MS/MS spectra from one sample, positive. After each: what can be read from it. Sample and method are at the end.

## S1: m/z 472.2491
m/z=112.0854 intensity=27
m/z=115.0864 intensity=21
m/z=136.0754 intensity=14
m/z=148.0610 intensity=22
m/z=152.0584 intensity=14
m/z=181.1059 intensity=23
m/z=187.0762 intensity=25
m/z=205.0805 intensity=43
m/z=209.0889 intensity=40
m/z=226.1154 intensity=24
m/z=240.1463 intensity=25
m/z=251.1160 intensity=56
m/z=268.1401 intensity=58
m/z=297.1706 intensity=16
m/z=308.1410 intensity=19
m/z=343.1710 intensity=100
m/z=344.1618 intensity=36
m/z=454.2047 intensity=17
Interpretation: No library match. No formula scored well. Low-mass fragments fit 115.0864 C5H11N2O+. tR 4.1 min.

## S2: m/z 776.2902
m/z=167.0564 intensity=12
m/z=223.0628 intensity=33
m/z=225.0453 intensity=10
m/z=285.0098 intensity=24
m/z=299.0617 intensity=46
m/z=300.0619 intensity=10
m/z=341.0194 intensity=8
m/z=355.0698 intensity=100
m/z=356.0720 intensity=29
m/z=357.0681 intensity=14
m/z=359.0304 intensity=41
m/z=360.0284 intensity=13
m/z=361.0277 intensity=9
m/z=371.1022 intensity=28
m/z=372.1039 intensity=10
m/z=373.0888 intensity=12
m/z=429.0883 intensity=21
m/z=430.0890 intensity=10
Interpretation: Reads as siloxane background ion. Estimated probability 0.95. tR 13.4 min.

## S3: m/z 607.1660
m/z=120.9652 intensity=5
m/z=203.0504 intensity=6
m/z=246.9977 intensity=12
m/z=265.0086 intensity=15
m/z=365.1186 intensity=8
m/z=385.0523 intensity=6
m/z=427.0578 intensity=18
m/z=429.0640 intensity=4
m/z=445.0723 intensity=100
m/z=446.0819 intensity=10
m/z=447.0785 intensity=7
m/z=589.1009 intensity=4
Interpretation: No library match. No formula scored well. tR 6.1 min.

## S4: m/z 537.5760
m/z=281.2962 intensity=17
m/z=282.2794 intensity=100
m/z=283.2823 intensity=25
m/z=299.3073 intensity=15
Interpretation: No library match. Ranked ion formulas (unconfirmed): C35H73N2O+ (46% of fragment height). tR 12.6 min.

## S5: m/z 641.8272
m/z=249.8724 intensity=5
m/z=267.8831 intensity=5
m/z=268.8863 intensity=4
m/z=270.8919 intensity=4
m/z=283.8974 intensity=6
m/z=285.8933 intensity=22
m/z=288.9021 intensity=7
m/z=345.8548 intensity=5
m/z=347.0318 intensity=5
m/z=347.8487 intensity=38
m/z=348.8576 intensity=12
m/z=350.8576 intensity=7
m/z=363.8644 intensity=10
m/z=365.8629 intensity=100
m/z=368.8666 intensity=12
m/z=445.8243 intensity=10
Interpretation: Reads as inorganic or metal-containing ion. Estimated probability 0.80. tR 5.0 min.

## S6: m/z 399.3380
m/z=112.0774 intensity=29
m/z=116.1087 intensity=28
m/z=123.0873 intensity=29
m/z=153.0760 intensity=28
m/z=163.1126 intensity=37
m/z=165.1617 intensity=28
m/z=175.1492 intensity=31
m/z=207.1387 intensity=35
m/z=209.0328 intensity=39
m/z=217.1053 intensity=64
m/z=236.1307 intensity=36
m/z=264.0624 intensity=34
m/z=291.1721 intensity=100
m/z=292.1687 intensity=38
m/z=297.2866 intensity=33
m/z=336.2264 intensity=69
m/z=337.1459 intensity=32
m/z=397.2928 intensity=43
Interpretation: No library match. No formula scored well. Low-mass fragments fit 116.1087 C6H14NO+, 112.0774 C6H10NO+. tR 12.1 min.

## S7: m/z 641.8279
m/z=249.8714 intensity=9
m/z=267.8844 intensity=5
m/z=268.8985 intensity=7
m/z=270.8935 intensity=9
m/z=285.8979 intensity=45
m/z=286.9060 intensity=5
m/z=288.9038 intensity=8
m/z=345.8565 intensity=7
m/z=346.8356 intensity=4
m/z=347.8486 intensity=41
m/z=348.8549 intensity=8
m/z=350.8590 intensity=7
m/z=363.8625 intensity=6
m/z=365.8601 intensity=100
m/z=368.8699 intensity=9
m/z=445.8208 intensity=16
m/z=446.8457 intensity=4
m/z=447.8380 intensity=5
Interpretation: Reads as inorganic or metal-containing ion. Estimated probability 0.80. tR 5.0 min.

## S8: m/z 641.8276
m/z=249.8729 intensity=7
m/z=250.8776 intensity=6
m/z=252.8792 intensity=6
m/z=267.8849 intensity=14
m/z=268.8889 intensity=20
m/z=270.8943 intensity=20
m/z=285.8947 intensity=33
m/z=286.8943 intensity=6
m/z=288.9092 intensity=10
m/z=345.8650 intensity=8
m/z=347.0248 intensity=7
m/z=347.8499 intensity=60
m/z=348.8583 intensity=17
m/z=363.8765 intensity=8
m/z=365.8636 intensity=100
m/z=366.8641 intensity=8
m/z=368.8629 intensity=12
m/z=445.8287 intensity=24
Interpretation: Reads as inorganic or metal-containing ion. Estimated probability 0.80. tR 5.1 min.

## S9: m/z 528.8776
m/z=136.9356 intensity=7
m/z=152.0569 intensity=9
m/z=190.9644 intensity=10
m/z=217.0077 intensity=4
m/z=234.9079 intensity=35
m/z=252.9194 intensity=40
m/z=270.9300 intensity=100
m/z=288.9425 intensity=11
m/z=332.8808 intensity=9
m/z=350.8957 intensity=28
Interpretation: Reads as inorganic or metal-containing ion. Estimated probability 0.80. tR 5.1 min.

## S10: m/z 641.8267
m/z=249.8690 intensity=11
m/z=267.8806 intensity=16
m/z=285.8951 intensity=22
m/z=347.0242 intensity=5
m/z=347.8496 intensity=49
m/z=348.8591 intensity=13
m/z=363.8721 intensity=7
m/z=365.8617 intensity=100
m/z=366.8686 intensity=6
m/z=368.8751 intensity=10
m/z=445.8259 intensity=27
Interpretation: Reads as inorganic or metal-containing ion. Estimated probability 0.80. tR 4.6 min.

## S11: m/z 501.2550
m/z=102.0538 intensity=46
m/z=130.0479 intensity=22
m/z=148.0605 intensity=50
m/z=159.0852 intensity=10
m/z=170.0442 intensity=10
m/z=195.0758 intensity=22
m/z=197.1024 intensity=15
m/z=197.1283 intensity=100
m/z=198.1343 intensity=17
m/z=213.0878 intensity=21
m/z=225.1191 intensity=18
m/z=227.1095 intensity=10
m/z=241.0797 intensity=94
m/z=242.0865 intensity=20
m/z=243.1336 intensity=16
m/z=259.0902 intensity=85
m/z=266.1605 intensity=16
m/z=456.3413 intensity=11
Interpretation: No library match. No formula scored well. Low-mass fragments fit 102.0538 C4H8NO2+. tR 9.7 min.

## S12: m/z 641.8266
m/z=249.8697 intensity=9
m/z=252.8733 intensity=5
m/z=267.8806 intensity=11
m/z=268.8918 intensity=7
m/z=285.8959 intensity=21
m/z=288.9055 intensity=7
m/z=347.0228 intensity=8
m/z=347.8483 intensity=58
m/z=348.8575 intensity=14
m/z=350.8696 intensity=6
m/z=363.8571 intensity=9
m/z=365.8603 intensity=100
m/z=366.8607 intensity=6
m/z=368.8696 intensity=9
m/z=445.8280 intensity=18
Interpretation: Reads as inorganic or metal-containing ion. Estimated probability 0.80. tR 5.2 min.

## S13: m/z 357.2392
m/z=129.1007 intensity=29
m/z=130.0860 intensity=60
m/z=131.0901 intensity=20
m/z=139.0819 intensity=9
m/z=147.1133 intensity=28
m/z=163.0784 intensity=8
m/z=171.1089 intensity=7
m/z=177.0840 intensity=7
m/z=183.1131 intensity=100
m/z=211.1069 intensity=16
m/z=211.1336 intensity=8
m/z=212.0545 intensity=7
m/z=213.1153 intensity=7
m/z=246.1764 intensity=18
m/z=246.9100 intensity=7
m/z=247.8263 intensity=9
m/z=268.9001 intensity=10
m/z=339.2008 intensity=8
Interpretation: Best ion formula, uncertain: C18H33N2O5+. Estimated probability 0.55. tR 6.1 min.
Fragment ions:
  129.1007 C6H13N2O+
  130.0860 C6H12NO2+
  147.1133 C6H15N2O2+
  183.1131 C9H15N2O2+ (C9H18O3 lost)
  211.1069 C10H15N2O3+ (C8H18O2 lost)
  211.1336 C12H19O3+ (C6H14N2O2 lost)

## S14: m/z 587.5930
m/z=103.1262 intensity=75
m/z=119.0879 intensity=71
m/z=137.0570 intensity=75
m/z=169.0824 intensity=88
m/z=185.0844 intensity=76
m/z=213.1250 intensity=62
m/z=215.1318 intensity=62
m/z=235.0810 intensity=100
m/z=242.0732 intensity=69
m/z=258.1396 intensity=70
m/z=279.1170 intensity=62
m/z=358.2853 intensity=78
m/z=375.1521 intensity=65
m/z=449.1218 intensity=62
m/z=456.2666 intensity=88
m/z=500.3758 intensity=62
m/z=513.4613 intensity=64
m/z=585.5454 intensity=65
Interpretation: Best ion formula, uncertain: C37H76N2NaO+. Another ion of the same compound would help confirm this. tR 12.3 min.

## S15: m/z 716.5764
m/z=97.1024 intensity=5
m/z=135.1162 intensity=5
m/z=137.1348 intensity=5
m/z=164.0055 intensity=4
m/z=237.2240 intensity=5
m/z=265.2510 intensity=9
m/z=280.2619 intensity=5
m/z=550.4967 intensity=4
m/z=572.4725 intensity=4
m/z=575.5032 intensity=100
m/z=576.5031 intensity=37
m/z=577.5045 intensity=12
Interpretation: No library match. Ranked ion formulas (unconfirmed): C44H78NO6+ (82% of fragment height). tR 14.3 min.

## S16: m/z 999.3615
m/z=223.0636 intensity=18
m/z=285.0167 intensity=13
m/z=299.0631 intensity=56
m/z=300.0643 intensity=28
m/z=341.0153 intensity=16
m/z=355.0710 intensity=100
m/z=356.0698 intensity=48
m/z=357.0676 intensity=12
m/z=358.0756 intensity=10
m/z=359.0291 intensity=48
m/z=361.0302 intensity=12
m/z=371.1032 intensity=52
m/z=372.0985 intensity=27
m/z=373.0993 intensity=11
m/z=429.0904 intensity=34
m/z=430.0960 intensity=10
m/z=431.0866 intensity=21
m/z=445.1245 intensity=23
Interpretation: Reads as siloxane background ion. Estimated probability 0.95. tR 13.5 min.

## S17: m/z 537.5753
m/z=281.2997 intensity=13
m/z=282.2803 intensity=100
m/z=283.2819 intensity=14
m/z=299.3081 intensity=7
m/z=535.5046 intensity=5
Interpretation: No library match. Ranked ion formulas (unconfirmed): C35H73N2O+ (44% of fragment height). tR 13.1 min.

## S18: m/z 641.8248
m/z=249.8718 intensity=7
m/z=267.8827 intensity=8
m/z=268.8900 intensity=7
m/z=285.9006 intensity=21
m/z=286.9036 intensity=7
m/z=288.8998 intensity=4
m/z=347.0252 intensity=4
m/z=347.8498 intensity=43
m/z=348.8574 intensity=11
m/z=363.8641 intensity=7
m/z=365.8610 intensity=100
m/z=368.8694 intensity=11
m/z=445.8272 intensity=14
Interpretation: Reads as inorganic or metal-containing ion. Estimated probability 0.80. tR 4.7 min.

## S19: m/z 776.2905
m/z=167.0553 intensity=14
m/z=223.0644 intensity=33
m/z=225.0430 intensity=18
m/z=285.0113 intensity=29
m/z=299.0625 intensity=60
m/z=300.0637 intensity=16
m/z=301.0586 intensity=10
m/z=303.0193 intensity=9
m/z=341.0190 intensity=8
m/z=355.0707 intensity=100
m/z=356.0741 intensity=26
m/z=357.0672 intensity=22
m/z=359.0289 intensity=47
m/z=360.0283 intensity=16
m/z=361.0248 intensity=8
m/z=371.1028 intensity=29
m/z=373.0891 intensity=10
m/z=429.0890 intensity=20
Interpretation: Reads as siloxane background ion. Estimated probability 0.95. tR 13.5 min.

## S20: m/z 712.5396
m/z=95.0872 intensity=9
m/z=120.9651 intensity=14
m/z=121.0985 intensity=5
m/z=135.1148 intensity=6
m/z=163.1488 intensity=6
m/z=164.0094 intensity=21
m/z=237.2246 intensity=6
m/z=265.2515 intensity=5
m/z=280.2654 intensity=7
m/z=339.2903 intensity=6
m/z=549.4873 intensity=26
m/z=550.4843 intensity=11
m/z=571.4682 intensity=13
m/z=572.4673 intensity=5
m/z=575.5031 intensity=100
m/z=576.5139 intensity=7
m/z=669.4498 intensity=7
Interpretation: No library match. No formula scored well. Losses from the precursor: C6H10O5 to 550.4843. Low-mass fragments fit 163.1488 C12H19+, 95.0872 C7H11+. tR 11.2 min.

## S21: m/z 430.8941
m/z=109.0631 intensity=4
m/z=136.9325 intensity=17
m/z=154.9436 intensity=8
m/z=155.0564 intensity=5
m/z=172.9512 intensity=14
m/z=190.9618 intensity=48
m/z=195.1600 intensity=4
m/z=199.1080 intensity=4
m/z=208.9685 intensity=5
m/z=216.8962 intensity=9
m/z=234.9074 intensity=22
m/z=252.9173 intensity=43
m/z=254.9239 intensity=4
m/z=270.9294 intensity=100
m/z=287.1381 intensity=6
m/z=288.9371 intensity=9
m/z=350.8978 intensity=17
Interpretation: Reads as inorganic or metal-containing ion. Estimated probability 0.80. tR 5.3 min.

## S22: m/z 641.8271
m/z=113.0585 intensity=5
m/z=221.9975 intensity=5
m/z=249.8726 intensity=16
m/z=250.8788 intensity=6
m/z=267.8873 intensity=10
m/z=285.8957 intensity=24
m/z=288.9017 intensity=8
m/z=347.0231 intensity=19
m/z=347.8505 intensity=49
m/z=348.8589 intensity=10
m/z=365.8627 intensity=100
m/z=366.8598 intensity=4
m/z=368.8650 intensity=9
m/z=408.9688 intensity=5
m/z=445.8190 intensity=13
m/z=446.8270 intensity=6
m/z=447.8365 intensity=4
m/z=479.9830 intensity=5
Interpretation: Reads as inorganic or metal-containing ion. Estimated probability 0.80. tR 5.5 min.

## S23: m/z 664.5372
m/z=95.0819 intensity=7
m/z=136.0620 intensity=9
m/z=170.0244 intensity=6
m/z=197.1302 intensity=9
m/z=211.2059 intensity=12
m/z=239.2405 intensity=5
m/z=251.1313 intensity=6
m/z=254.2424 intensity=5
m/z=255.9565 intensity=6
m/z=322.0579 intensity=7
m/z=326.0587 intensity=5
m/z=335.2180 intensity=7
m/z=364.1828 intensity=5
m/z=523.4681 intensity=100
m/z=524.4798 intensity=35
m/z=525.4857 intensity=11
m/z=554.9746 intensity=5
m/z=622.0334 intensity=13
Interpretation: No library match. Ranked ion formulas (unconfirmed): C36H74NO9+ (75% of fragment height). tR 10.3 min.

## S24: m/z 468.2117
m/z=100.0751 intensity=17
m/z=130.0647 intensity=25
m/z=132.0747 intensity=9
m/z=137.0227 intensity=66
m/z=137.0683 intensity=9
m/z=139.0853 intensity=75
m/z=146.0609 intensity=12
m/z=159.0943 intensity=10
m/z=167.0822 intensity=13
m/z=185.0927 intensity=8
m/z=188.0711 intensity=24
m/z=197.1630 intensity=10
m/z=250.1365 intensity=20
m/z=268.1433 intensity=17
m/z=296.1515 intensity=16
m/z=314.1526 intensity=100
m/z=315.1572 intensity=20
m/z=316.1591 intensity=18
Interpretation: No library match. Ranked ion formulas (unconfirmed): C25H30N3O6+ (93% of fragment height). tR 10.8 min.

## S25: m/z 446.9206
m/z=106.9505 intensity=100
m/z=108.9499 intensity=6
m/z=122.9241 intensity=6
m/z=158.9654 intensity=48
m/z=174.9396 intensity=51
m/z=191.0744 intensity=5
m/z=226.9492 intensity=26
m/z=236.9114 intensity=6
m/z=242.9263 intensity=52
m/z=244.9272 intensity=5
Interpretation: Reads as inorganic or metal-containing ion. Estimated probability 0.80. tR 1.1 min.

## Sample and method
Study organism: Colostethus panamansis
Acquired on: maXis
Medium: R2A broth
Extract: ethyl acetate
Setting: ventral skin
Study: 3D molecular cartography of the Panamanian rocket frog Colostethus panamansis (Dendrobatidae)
